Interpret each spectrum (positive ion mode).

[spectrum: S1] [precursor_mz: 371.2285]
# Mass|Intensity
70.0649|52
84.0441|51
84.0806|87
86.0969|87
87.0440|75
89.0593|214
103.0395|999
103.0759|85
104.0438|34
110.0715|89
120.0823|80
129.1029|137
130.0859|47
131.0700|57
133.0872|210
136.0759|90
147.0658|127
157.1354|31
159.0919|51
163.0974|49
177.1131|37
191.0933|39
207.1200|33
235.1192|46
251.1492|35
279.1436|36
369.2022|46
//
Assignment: Fragments with one fitting formula: 103.0395 C4H7O3+, 89.0593 C4H9O2+, 87.0440 C4H7O2+, 86.0969 C5H12N+, 84.0806 C5H10N+, 70.0649 C4H8N+. No confident formula. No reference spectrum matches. Observed at 2.5 min.

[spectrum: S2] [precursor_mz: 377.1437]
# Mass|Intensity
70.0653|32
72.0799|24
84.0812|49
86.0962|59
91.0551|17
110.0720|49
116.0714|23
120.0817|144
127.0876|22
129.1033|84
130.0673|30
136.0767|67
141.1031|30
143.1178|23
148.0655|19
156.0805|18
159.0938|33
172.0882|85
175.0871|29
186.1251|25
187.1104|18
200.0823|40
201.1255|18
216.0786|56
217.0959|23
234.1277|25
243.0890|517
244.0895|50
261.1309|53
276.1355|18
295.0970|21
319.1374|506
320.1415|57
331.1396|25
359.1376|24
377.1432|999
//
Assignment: [M+H]+ of C17H20N4O6; best candidate, uncertain: Riboflavin, Cc1cc2nc3c(=O)[nH]c(=O)nc-3n(CC(O)C(O)C(O)CO)c2cc1C. A better scan would help confirm this. Confidence 0.51. Observed at 2.6 min.
Peak assignments: 70.0653 = C4H8N+ | 72.0799 = C4H10N+ | 84.0812 = C5H10N+ | 86.0962 = C5H12N+ | 110.0720 = C5H8N3+ | 116.0714 = C5H10NO2+ | 120.0817 = C8H10N+ | 127.0876 = C6H11N2O+ | 129.1033 = C6H13N2O+ | 130.0673 = C9H8N+ | 136.0767 = C8H10NO+ | 141.1031 = C7H13N2O+ | 143.1178 = C7H15N2O+ | 159.0938 = C10H11N2+ | 172.0882 = C10H10N3+ | 175.0871 = C10H11N2O+ | 186.1251 = C8H16N3O2+ | 200.0823 = C11H10N3O+ | 216.0786 = C11H10N3O2+ | 331.1396 = C16H19N4O4+ (loss of CH2O2) | 359.1376 = C17H19N4O5+ (loss of H2O)
Chance of each structure for C17H20N4O6 [M+H]+: Riboflavin, Cc1cc2nc3c(=O)[nH]c(=O)nc-3n(CC(O)C(O)C(O)CO)c2cc1C 51% | Cc1cc2nc3[nH]c(=O)n(CC(O)C(O)C(O)CO)c(=O)c3nc2cc1C 7% | Cc1cc2nc(-c3nnco3)c(=O)n(CC(O)C(O)C(O)CO)c2cc1C 6% | Cc1cccc2c1nc1c(=O)n(C)c(=O)nc-1n2CC(O)C(O)C(O)CO 5% | something else 31%

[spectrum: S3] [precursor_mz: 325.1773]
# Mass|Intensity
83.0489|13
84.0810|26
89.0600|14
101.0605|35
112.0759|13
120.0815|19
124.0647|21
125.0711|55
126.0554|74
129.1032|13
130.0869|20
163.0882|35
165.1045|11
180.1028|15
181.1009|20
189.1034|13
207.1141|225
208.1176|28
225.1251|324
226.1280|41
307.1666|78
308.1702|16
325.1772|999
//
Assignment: Best ion formula, uncertain: C16H25N2O5+. A better scan would help confirm this. Confidence 0.69. Observed at 2.6 min.
Peak assignments: 83.0489 = C5H7O+ | 84.0810 = C5H10N+ | 89.0600 = C4H9O2+ | 101.0605 = C5H9O2+ | 112.0759 = C6H10NO+ | 120.0815 = C8H10N+ | 125.0711 = C6H9N2O+ | 126.0554 = C6H8NO2+ | 129.1032 = C6H13N2O+ | 130.0869 = C6H12NO2+ | 163.0882 = C9H11N2O+ | 180.1028 = C10H14NO2+ | 181.1009 = C14H13+ | 189.1034 = C11H13N2O+ | 207.1141 = C11H15N2O2+ | 225.1251 = C11H17N2O3+ | 307.1666 = C16H23N2O4+ (loss of H2O) | 325.1772 = C16H25N2O5+ (precursor)

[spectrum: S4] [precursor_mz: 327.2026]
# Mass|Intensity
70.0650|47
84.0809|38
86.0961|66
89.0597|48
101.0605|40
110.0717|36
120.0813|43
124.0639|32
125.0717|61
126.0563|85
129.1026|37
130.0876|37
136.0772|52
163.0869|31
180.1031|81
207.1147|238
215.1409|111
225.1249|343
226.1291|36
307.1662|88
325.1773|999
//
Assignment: Best ion formula, uncertain: C14H31O8+. A better scan would help confirm this. Some main peaks are unassigned, so the spectrum may be mixed. Observed at 2.6 min.

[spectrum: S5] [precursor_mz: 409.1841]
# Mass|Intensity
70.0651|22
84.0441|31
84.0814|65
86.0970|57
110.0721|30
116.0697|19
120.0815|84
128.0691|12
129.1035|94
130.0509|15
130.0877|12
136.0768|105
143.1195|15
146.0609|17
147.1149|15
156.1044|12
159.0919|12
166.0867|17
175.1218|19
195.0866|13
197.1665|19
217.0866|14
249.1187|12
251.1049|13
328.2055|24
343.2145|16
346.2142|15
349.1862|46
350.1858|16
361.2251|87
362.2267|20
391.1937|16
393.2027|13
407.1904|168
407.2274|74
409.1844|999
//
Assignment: Fragments with one fitting formula: 156.1044 C8H14NO2+, 116.0697 C5H10NO2+, 86.0970 C5H12N+, 84.0814 C5H10N+, 70.0651 C4H8N+. No confident formula. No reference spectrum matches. Observed at 2.6 min.

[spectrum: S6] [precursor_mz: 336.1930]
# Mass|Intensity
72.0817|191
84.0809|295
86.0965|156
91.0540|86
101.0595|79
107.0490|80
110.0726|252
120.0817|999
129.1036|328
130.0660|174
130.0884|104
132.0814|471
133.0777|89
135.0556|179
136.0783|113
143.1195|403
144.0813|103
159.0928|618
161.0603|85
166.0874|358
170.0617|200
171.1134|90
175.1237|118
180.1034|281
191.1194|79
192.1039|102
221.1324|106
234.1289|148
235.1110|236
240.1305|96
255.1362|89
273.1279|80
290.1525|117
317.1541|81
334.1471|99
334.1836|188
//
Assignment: [M+H]+ of C17H25N3O4; a weak lead is Ala-Val-Phe, CC(N)C(=O)NC(C(=O)NC(Cc1ccccc1)C(=O)O)C(C)C or something close to it. Confidence 0.52. Observed at 2.7 min.
Peak assignments: 72.0817 = C4H10N+ | 84.0809 = C5H10N+ | 86.0965 = C5H12N+ | 91.0540 = C7H7+ | 101.0595 = C5H9O2+ | 107.0490 = C7H7O+ | 110.0726 = C5H8N3+ | 120.0817 = C8H10N+ | 129.1036 = C6H13N2O+ | 130.0660 = C9H8N+ | 130.0884 = C6H12NO2+ | 132.0814 = C9H10N+ | 133.0777 = C8H9N2+ | 135.0556 = C7H7N2O+ | 143.1195 = C7H15N2O+ | 144.0813 = C10H10N+ | 159.0928 = C10H11N2+ | 161.0603 = C10H9O2+ | 166.0874 = C9H12NO2+ | 170.0617 = C11H8NO+ | 171.1134 = C8H15N2O2+ | 175.1237 = C11H15N2+ | 180.1034 = C10H14NO2+ | 191.1194 = C11H15N2O+ | 192.1039 = C11H14NO2+ | 235.1110 = C12H15N2O3+ | 255.1362 = C12H19N2O4+ (loss of C5H7N) | 273.1279 = C15H17N2O3+ (loss of C2H9NO) | 290.1525 = C15H20N3O3+ (loss of C2H6O)
Chance of each structure for C17H25N3O4 [M+H]+: Gly-Leu-Phe, CC(C)CC(NC(=O)CN)C(=O)NC(Cc1ccccc1)C(=O)O 14% | Ala-Val-Phe, CC(N)C(=O)NC(C(=O)NC(Cc1ccccc1)C(=O)O)C(C)C 6% | Val-Ala-Phe, CC(NC(=O)C(N)C(C)C)C(=O)NC(Cc1ccccc1)C(=O)O 6% | Leu-Gly-Phe, CC(C)CC(N)C(=O)NCC(=O)NC(Cc1ccccc1)C(=O)O 3% | something else 71%

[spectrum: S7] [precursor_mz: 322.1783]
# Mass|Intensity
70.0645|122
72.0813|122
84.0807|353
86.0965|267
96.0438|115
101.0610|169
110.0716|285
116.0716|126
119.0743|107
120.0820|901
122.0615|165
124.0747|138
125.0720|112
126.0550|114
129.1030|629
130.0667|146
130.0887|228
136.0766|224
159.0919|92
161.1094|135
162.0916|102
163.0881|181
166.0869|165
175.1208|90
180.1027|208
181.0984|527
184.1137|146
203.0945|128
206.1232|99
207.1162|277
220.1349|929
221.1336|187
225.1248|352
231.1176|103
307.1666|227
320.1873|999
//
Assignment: Ion C16H24N3O4+, likely [M+H]+ of C16H23N3O4; structure open. Confidence 0.82. Observed at 2.7 min.
Peak assignments: 70.0645 = C4H8N+ | 72.0813 = C4H10N+ | 84.0807 = C5H10N+ | 86.0965 = C5H12N+ | 96.0438 = C5H6NO+ | 101.0610 = C5H9O2+ | 110.0716 = C5H8N3+ | 116.0716 = C5H10NO2+ | 120.0820 = C8H10N+ | 122.0615 = C7H8NO+ | 124.0747 = C7H10NO+ | 125.0720 = C6H9N2O+ | 126.0550 = C6H8NO2+ | 129.1030 = C6H13N2O+ | 130.0667 = C9H8N+ | 130.0887 = C6H12NO2+ | 136.0766 = C8H10NO+ | 159.0919 = C10H11N2+ | 161.1094 = C10H13N2+ | 162.0916 = C10H12NO+ | 163.0881 = C9H11N2O+ | 166.0869 = C9H12NO2+ | 180.1027 = C10H14NO2+ | 181.0984 = C9H13N2O2+ | 184.1137 = C13H14N+ | 207.1162 = C11H15N2O2+ | 220.1349 = C13H18NO2+ | 225.1248 = C11H17N2O3+ (loss of C5H7NO)

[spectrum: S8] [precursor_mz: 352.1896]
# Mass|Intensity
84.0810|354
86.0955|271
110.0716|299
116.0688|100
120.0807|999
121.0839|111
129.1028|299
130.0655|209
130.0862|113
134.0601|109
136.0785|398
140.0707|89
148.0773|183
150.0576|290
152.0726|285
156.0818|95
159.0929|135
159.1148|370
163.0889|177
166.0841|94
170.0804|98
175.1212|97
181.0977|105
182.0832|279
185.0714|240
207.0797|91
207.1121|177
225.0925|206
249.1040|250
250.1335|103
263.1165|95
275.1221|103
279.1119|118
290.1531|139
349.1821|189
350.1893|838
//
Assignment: Ion C17H26N3O5+, likely [M+H]+ of C17H25N3O5; structure open. Confidence 0.87. Observed at 2.7 min.
Peak assignments: 84.0810 = C5H10N+ | 86.0955 = C5H12N+ | 110.0716 = C5H8N3+ | 120.0807 = C8H10N+ | 129.1028 = C6H13N2O+ | 130.0655 = C9H8N+ | 130.0862 = C6H12NO2+ | 134.0601 = C8H8NO+ | 140.0707 = C7H10NO2+ | 148.0773 = C9H10NO+ | 152.0726 = C8H10NO2+ | 156.0818 = C11H10N+ | 159.0929 = C10H11N2+ | 159.1148 = C7H15N2O2+ | 163.0889 = C9H11N2O+ | 166.0841 = C4H12N3O4+ | 170.0804 = C8H12NO3+ | 181.0977 = C9H13N2O2+ | 182.0832 = C9H12NO3+ | 185.0714 = C11H9N2O+ | 207.1121 = C11H15N2O2+ | 225.0925 = C15H13O2+ | 249.1040 = C16H13N2O+ | 250.1335 = C16H16N3+ | 290.1531 = C15H20N3O3+ (loss of C2H6O2)

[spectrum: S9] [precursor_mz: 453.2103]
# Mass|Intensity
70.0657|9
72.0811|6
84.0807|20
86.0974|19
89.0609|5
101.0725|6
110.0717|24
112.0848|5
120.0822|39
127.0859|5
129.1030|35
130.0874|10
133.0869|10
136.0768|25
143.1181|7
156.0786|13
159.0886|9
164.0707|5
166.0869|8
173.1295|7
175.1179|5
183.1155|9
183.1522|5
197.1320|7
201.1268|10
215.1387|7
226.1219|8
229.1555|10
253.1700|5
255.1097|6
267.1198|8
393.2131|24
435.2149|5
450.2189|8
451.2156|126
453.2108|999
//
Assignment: Losses from the precursor: C12H20O10 to 129.1030. Fragments with one fitting formula: 86.0974 C5H12N+, 84.0807 C5H10N+, 70.0657 C4H8N+. No confident formula. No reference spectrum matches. Observed at 2.7 min.

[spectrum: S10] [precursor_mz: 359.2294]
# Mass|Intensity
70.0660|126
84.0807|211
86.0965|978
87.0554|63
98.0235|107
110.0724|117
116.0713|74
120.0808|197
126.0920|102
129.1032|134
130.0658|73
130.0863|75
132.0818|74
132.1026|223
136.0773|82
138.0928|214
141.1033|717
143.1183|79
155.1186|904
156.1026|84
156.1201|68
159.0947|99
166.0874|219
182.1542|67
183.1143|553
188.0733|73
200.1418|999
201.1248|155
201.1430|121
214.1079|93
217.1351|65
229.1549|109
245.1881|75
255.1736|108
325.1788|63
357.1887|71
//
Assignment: [M+H]+ of C16H30N4O5; a weak lead is Asn-Ile-Leu, CCC(C)C(NC(=O)C(N)CC(N)=O)C(=O)NC(CC(C)C)C(=O)O or something close to it. Confidence 0.52. Observed at 2.8 min.
Peak assignments: 70.0660 = C4H8N+ | 84.0807 = C5H10N+ | 86.0965 = C5H12N+ | 87.0554 = C3H7N2O+ | 98.0235 = C4H4NO2+ | 110.0724 = C5H8N3+ | 116.0713 = C5H10NO2+ | 120.0808 = C8H10N+ | 126.0920 = C7H12NO+ | 129.1032 = C6H13N2O+ | 130.0658 = C9H8N+ | 130.0863 = C6H12NO2+ | 132.0818 = C9H10N+ | 132.1026 = C6H14NO2+ | 136.0773 = C8H10NO+ | 138.0928 = C8H12NO+ | 141.1033 = C7H13N2O+ | 143.1183 = C7H15N2O+ | 155.1186 = C8H15N2O+ | 156.1026 = C8H14NO2+ | 166.0874 = C9H12NO2+ | 182.1542 = C11H20NO+ | 183.1143 = C9H15N2O2+ | 188.0733 = C11H10NO2+ | 201.1248 = C9H17N2O3+ | 214.1079 = C10H16NO4+ | 217.1351 = C13H17N2O+ | 229.1549 = C11H21N2O3+ | 245.1881 = C12H25N2O3+ | 255.1736 = C13H23N2O3+

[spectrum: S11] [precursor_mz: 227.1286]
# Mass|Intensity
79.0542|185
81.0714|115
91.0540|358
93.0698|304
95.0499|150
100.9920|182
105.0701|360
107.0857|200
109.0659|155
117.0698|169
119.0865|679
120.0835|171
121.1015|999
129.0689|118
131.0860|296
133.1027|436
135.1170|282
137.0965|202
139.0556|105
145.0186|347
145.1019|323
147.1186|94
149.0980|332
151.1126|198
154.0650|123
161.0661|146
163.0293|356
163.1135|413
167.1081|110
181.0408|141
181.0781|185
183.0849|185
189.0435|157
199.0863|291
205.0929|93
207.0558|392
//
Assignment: Ion C12H19O4+, likely [M+H]+ of C12H18O4; structure open. Confidence 0.72. Observed at 2.8 min.
Peak assignments: 79.0542 = C6H7+ | 81.0714 = C6H9+ | 91.0540 = C7H7+ | 93.0698 = C7H9+ | 95.0499 = C6H7O+ | 105.0701 = C8H9+ | 107.0857 = C8H11+ | 109.0659 = C7H9O+ | 117.0698 = C9H9+ | 119.0865 = C9H11+ | 121.1015 = C9H13+ | 129.0689 = C10H9+ (loss of C2H10O4) | 131.0860 = C10H11+ (loss of C2H8O4) | 133.1027 = C10H13+ (loss of C2H6O4) | 135.1170 = C10H15+ (loss of C2H4O4) | 137.0965 = C9H13O+ (loss of C3H6O3) | 139.0556 = C11H7+ (loss of CH12O4) | 145.1019 = C11H13+ (loss of CH6O4) | 147.1186 = C11H15+ (loss of CH4O4) | 149.0980 = C10H13O+ (loss of C2H6O3) | 151.1126 = C10H15O+ (loss of C2H4O3) | 163.1135 = C11H15O+ (loss of CH2O2 + H2O) | 167.1081 = C10H15O2+ (loss of C2H4O2)

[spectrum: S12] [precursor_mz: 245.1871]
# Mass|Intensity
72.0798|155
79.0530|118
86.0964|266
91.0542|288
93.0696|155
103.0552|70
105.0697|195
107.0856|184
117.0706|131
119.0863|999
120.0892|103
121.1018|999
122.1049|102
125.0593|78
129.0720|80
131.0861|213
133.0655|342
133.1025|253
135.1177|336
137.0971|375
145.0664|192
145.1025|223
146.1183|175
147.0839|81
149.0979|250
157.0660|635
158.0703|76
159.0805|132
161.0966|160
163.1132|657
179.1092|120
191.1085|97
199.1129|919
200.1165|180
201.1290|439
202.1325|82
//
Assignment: Ion C12H25N2O3+, likely [M+H]+ of C12H24N2O3; structure open. A better scan would help confirm this. Confidence 0.79. Observed at 2.8 min.
Peak assignments: 72.0798 = C4H10N+ | 79.0530 = C6H7+ | 86.0964 = C5H12N+ | 91.0542 = C7H7+ | 93.0696 = C7H9+ | 103.0552 = C8H7+ | 105.0697 = C8H9+ | 107.0856 = C8H11+ | 117.0706 = C9H9+ | 119.0863 = C9H11+ | 121.1018 = C9H13+ | 125.0593 = C7H9O2+ | 129.0720 = C10H9+ | 131.0861 = C10H11+ | 133.0655 = C9H9O+ | 133.1025 = C10H13+ | 135.1177 = C10H15+ | 137.0971 = C9H13O+ | 145.1025 = C11H13+ | 146.1183 = C7H16NO2+ (loss of C5H9NO) | 149.0979 = C10H13O+ (loss of C2H12N2O2) | 163.1132 = C11H15O+ (loss of CH10N2O2)

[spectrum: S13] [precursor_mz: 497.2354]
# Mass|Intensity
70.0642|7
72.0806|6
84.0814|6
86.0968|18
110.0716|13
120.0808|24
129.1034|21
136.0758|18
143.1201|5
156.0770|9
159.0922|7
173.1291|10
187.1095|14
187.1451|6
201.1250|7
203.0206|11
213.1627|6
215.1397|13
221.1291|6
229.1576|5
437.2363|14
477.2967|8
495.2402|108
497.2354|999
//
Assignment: Fragments with one fitting formula: 86.0968 C5H12N+, 84.0814 C5H10N+, 72.0806 C4H10N+, 70.0642 C4H8N+. No confident formula. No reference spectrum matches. Observed at 2.8 min.

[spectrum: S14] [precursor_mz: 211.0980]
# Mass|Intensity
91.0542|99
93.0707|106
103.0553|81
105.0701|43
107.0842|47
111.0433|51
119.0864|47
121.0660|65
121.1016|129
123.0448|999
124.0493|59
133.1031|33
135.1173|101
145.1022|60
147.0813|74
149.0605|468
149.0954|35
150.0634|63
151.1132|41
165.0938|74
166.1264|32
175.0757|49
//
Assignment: [M+H]+ of C11H14O4; best candidate, uncertain: O=C(O)CCCCc1cc(O)cc(O)c1. Confidence 0.55. Observed at 2.9 min.
Peak assignments: 91.0542 = C7H7+ | 93.0707 = C7H9+ | 103.0553 = C8H7+ | 105.0701 = C8H9+ | 111.0433 = C6H7O2+ | 119.0864 = C9H11+ (loss of C2H4O4) | 121.0660 = C8H9O+ (loss of C3H6O3) | 121.1016 = C9H13+ (loss of C2H2O4) | 123.0448 = C7H7O2+ (loss of C4H8O2) | 147.0813 = C10H11O+ (loss of CH2O2 + H2O) | 149.0605 = C9H9O2+ (loss of C2H6O2) | 175.0757 = C11H11O2+ (loss of 2 H2O)
Chance of each structure for C11H14O4 [M+H]+: O=C(O)CCCCc1cc(O)cc(O)c1 55% | 5-34DiHydroxyPhenylValeric acid, O=C(O)CCCCc1ccc(O)c(O)c1 6% | something else 39%

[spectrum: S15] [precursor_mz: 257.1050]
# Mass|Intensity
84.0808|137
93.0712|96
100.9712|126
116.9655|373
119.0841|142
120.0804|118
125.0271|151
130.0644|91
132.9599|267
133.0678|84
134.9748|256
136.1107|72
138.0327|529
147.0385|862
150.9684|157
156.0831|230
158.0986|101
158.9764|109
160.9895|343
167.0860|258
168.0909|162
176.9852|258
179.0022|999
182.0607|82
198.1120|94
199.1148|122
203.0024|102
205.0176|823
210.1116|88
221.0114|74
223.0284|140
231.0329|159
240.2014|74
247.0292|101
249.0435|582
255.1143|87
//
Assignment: Likely metal adduct ion. Confidence 0.71. Observed at 2.9 min.

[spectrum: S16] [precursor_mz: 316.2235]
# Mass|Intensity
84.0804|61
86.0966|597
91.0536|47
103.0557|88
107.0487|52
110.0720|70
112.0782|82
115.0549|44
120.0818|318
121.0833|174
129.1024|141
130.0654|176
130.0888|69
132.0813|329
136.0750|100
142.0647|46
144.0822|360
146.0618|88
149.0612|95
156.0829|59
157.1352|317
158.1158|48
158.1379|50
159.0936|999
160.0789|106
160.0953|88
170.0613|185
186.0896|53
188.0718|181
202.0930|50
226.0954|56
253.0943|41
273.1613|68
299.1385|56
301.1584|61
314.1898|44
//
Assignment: Best ion formula, uncertain: C15H30N3O4+. Confidence 0.71. Observed at 2.9 min.
Peak assignments: 84.0804 = C5H10N+ | 86.0966 = C5H12N+ | 91.0536 = C7H7+ | 103.0557 = C8H7+ | 107.0487 = C7H7O+ | 110.0720 = C5H8N3+ | 115.0549 = C9H7+ | 120.0818 = C8H10N+ | 129.1024 = C6H13N2O+ | 130.0654 = C9H8N+ | 130.0888 = C6H12NO2+ | 132.0813 = C9H10N+ | 136.0750 = C8H10NO+ | 142.0647 = C10H8N+ | 144.0822 = C10H10N+ | 146.0618 = C9H8NO+ | 149.0612 = C9H9O2+ | 156.0829 = C11H10N+ | 157.1352 = C8H17N2O+ | 159.0936 = C10H11N2+ | 170.0613 = C11H8NO+

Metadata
Source: Homo sapiens
Mass spectrometer: maXis
Preparation in this study: Fecal reference materials analysed by LC-QTOF (maXis) in positive polarity; blanks and pooled QC mix injected between sample batches.
Material: homogenized human fecal material
Method: positive polarity, maXis Q-TOF
Study: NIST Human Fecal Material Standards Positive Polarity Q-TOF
